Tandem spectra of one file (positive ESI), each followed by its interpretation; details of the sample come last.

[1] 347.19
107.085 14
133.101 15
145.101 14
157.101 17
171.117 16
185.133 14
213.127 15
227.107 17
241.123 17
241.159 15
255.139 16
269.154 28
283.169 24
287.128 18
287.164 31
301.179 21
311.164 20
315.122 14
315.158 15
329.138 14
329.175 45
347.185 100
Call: Likely calcium adduct ion: CaC16H34NO2Cl+. tR 8.3 min.

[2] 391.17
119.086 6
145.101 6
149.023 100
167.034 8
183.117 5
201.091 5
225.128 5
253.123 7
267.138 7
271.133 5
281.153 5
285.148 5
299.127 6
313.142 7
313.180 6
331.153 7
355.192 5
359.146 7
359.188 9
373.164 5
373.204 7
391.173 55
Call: Fragments with one fitting formula: 119.086 C9H11+. No confident formula. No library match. tR 8.3 min.

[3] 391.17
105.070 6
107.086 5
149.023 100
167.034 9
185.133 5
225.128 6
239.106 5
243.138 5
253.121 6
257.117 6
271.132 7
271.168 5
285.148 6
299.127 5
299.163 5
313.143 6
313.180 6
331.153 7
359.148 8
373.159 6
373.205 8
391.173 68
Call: Fragments with one fitting formula: 107.086 C8H11+, 105.070 C8H9+. No confident formula. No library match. tR 8.4 min.

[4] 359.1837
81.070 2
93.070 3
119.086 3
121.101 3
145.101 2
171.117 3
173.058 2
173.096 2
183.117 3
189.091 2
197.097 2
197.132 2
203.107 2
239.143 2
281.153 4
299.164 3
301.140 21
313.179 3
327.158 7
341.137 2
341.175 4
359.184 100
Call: Fragments with one fitting formula: 171.117 C13H15+, 121.101 C9H13+, 119.086 C9H11+, 93.070 C7H9+, 81.070 C6H9+. No confident formula. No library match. tR 8.5 min.

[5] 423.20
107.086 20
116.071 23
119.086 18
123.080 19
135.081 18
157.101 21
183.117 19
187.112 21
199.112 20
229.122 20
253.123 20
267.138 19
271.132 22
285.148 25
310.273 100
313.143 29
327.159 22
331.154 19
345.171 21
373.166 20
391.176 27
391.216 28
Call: Fragments with one fitting formula: 135.081 C9H11O+, 123.080 C8H11O+, 119.086 C9H11+, 116.071 C5H10NO2+, 107.086 C8H11+. No confident formula. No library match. tR 8.5 min.

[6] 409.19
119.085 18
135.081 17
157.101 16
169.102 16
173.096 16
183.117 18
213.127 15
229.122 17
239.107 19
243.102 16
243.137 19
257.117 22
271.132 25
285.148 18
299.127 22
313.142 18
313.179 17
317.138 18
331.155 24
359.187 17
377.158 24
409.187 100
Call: Likely calcium adduct ion: CaC17H36NO5Cl+. tR 8.6 min.

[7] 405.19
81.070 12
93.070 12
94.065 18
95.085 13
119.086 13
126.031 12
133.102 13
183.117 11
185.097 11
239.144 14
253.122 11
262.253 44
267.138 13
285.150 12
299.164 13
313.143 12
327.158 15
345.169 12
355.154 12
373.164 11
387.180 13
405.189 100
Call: Fragments with one fitting formula: 133.102 C10H13+, 119.086 C9H11+, 95.085 C7H11+, 94.065 C6H8N+, 93.070 C7H9+, 81.070 C6H9+. No confident formula. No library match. tR 8.6 min.

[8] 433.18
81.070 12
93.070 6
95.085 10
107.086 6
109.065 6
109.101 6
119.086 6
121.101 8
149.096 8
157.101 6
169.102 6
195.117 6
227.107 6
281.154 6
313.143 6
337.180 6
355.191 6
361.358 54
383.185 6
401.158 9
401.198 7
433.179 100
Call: Fragments with one fitting formula: 169.102 C13H13+, 149.096 C10H13O+, 121.101 C9H13+, 119.086 C9H11+, 109.101 C8H13+, 109.065 C7H9O+, 107.086 C8H11+, 95.085 C7H11+, 93.070 C7H9+, 81.070 C6H9+. No confident formula. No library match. tR 8.7 min.

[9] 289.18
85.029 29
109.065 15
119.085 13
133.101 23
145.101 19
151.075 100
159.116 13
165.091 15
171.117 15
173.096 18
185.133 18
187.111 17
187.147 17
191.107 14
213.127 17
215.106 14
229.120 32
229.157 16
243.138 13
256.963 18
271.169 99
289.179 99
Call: Fragments with one fitting formula: 171.117 C13H15+, 159.116 C12H15+, 133.101 C10H13+, 119.085 C9H11+, 109.065 C7H9O+, 85.029 C4H5O2+. No confident formula. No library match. tR 8.7 min.

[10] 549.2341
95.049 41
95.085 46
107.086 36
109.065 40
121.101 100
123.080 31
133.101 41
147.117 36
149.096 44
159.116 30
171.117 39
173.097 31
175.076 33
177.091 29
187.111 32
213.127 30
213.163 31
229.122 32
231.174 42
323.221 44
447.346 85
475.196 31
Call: Fragments with one fitting formula: 171.117 C13H15+, 149.096 C10H13O+, 147.117 C11H15+, 133.101 C10H13+, 123.080 C8H11O+, 121.101 C9H13+, 109.065 C7H9O+, 107.086 C8H11+, 95.085 C7H11+. No confident formula. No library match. tR 8.7 min.

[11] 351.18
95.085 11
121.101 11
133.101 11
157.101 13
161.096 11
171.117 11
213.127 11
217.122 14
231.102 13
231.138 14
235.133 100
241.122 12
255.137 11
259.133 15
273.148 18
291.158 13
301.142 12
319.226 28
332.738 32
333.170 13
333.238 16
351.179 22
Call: Fragments with one fitting formula: 171.117 C13H15+, 133.101 C10H13+, 121.101 C9H13+, 95.085 C7H11+. No confident formula. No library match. tR 8.7 min.

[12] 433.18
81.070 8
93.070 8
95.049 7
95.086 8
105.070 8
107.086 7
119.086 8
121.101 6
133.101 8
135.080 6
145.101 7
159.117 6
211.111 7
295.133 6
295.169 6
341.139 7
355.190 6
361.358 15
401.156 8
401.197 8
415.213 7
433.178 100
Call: Fragments with one fitting formula: 159.117 C12H15+, 135.080 C9H11O+, 133.101 C10H13+, 121.101 C9H13+, 119.086 C9H11+, 107.086 C8H11+, 105.070 C8H9+, 95.086 C7H11+, 95.049 C6H7O+, 93.070 C7H9+, 81.070 C6H9+. No confident formula. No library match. tR 8.8 min.

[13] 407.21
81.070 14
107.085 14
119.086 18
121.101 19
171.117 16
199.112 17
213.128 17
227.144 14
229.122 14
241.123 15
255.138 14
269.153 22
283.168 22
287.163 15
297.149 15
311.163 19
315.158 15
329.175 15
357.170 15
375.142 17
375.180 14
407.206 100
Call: Likely calcium adduct ion: CaC16H37N3O4S+. tR 9.1 min.

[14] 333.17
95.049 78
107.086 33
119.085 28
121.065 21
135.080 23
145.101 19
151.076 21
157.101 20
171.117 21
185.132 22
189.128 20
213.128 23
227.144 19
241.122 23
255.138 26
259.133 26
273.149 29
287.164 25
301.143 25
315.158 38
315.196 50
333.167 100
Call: Fragments with one fitting formula: 171.117 C13H15+, 151.076 C9H11O2+, 135.080 C9H11O+, 121.065 C8H9O+, 119.085 C9H11+, 107.086 C8H11+, 95.049 C6H7O+. No confident formula. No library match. tR 9.1 min.

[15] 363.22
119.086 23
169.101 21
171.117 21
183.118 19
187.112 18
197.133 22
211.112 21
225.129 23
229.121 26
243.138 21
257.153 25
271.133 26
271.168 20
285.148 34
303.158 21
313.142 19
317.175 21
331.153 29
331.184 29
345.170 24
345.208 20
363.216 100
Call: Likely calcium adduct ion: CaC18H33N3O2+. tR 9.1 min.

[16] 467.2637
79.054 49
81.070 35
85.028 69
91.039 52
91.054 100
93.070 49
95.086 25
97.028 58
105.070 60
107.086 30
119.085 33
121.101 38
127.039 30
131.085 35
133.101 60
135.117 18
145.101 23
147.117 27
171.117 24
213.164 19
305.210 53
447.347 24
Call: Fragments with one fitting formula: 171.117 C13H15+, 147.117 C11H15+, 135.117 C10H15+, 133.101 C10H13+, 131.085 C10H11+, 127.039 C6H7O3+, 121.101 C9H13+, 119.085 C9H11+, 107.086 C8H11+, 105.070 C8H9+, 97.028 C5H5O2+, 95.086 C7H11+, 93.070 C7H9+, 91.054 C7H7+, 91.039 C3H7O3+, 85.028 C4H5O2+, 81.070 C6H9+, 79.054 C6H7+. Often a marker: 91.054 (benzyl or tropylium); isomers are possible. No confident formula. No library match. tR 9.1 min.

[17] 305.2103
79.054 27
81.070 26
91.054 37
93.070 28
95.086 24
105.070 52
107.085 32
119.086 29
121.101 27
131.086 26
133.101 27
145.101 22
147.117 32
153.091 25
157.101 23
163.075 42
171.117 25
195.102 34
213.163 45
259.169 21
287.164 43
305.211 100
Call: Fragments with one fitting formula: 171.117 C13H15+, 153.091 C9H13O2+, 147.117 C11H15+, 133.101 C10H13+, 131.086 C10H11+, 121.101 C9H13+, 119.086 C9H11+, 107.085 C8H11+, 105.070 C8H9+, 95.086 C7H11+, 93.070 C7H9+, 91.054 C7H7+, 81.070 C6H9+, 79.054 C6H7+. Often a marker: 91.054 (benzyl or tropylium); isomers are possible. No confident formula. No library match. tR 9.2 min.

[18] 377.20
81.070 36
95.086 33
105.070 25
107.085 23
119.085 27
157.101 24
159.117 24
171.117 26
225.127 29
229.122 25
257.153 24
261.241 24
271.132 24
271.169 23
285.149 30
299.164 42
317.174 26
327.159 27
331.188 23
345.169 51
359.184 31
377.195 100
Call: Likely calcium adduct ion: CaC17H36NO3Cl+. tR 9.2 min.

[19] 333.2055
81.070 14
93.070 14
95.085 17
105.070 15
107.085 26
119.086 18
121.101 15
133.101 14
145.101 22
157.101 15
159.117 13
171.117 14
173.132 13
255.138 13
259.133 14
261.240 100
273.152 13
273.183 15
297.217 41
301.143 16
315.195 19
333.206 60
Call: Fragments with one fitting formula: 173.132 C13H17+, 171.117 C13H15+, 159.117 C12H15+, 133.101 C10H13+, 121.101 C9H13+, 119.086 C9H11+, 107.085 C8H11+, 105.070 C8H9+, 95.085 C7H11+, 93.070 C7H9+, 81.070 C6H9+. No confident formula. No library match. tR 9.4 min.

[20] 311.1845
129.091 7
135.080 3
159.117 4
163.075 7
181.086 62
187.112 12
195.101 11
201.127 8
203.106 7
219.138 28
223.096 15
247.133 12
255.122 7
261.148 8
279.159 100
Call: Fragments with one fitting formula: 129.091 C7H13O2+. No confident formula. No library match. tR 9.5 min.

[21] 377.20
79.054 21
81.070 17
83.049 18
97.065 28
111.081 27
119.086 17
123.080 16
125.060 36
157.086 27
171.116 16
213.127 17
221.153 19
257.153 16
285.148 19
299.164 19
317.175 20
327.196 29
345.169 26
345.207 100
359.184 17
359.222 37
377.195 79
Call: Fragments with one fitting formula: 171.116 C13H15+, 125.060 C7H9O2+, 123.080 C8H11O+, 119.086 C9H11+, 111.081 C7H11O+, 97.065 C6H9O+, 83.049 C5H7O+, 81.070 C6H9+, 79.054 C6H7+. No confident formula. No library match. tR 9.5 min.

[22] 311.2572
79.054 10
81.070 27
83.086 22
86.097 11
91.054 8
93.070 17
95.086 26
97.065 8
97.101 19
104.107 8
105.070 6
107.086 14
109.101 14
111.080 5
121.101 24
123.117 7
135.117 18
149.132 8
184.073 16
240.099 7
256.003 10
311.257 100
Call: Fragments with one fitting formula: 149.132 C11H17+, 135.117 C10H15+, 123.117 C9H15+, 121.101 C9H13+, 111.080 C7H11O+, 109.101 C8H13+, 107.086 C8H11+, 105.070 C8H9+, 104.107 C5H14NO+, 97.101 C7H13+, 97.065 C6H9O+, 95.086 C7H11+, 93.070 C7H9+, 91.054 C7H7+, 86.097 C5H12N+, 83.086 C6H11+, 81.070 C6H9+, 79.054 C6H7+. Often a marker: 104.107 (choline), 91.054 (benzyl or tropylium); isomers are possible. No confident formula. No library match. tR 10.0 min.

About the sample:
Source given for the study: environmental samples
Instrument: Q Exactive
Sample: extract: PPL solid-phase extraction, methanol elution; method: C18 reverse phase, positive ESI, Q Exactive; material: seawater dissolved organic matter; latitude and longitude as deposited: 34.85 N, 121.42 W
Study: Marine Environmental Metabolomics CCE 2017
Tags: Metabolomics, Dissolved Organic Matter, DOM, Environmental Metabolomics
